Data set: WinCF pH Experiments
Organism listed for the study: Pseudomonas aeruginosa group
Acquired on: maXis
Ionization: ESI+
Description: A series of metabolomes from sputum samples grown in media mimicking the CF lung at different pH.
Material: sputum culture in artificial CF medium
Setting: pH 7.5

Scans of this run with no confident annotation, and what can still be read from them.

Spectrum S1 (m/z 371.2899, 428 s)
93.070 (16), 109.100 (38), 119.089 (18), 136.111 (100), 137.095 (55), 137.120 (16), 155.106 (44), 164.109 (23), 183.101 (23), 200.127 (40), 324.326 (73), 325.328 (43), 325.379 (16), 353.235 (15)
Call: Best ion formula, uncertain: C20H39N2O4+. Much of the strong signal is not assigned to this ion.

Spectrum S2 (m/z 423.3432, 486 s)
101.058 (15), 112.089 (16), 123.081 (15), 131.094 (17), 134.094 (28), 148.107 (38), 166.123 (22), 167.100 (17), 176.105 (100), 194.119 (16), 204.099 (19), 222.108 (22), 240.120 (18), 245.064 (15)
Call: By mass alone: 166.123 C10H16NO+, 148.107 C5H14N3O2+, 123.081 C8H11O+. No formula scored well. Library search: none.

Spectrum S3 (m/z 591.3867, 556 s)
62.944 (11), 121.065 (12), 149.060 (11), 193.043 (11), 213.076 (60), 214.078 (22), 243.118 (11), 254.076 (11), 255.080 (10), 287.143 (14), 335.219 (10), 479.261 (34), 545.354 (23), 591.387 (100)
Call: No formula scored well. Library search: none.

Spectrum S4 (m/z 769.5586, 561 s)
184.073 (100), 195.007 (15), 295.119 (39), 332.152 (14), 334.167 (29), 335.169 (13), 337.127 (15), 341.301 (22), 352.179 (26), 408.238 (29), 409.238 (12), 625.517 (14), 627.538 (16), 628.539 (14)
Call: Neutral losses: C2H8NO4P to 628.539. No formula scored well. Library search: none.

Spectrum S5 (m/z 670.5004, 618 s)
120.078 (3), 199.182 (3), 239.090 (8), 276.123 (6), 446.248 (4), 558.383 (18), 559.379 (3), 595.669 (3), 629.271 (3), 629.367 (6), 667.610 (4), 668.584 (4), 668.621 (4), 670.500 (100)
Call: No formula scored well. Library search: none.

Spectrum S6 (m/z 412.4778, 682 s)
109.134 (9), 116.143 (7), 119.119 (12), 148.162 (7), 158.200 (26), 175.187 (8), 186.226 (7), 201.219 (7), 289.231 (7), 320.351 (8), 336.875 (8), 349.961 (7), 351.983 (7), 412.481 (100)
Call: By mass alone: 119.119 C5H15N2O+, 116.143 C7H18N+. No formula scored well. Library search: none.

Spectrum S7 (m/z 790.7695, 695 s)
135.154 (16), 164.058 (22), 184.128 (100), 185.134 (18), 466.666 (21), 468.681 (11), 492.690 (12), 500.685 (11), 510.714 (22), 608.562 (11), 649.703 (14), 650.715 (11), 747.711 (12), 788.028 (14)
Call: Neutral losses: C12H20O10 to 466.666. No formula scored well. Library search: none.

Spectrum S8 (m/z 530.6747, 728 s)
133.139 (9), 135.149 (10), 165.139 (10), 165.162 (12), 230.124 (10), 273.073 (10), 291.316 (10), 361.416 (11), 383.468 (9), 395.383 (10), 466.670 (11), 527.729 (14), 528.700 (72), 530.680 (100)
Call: By mass alone: 165.139 C10H17N2+. No formula scored well. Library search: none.

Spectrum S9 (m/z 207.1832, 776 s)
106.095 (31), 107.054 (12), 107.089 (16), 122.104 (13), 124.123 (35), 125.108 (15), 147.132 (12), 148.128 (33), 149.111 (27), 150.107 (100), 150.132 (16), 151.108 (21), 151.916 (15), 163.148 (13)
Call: No formula scored well. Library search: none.
